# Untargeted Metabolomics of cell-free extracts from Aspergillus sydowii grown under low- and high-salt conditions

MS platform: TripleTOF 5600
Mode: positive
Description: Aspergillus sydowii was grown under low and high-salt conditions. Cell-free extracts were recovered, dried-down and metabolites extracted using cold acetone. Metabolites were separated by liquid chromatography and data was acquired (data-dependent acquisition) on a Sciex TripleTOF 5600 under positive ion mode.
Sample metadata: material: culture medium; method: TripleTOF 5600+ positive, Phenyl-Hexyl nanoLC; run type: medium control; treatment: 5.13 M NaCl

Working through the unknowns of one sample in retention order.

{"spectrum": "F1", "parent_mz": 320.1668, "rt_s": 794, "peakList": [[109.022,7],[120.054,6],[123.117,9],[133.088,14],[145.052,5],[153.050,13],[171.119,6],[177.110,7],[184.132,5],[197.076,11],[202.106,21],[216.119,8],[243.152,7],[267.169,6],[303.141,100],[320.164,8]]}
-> Mass differences fit NH3 to 303.141. Low-mass fragments fit 123.117 C9H15+. No formula scored well. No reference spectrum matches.

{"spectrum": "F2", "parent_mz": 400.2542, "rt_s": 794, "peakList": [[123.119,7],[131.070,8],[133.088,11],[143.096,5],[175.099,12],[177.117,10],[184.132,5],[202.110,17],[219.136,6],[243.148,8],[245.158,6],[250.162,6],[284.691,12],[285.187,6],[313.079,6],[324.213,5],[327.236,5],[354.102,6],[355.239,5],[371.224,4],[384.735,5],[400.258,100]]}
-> No formula scored well. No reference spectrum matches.

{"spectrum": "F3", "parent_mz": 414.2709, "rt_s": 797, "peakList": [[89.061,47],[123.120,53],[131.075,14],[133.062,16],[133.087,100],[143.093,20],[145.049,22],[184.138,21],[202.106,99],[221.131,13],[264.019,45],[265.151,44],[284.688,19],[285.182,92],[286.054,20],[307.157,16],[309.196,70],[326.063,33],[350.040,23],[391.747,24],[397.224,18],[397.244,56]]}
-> Mass differences fit NH3 to 397.244. No formula scored well. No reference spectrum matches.
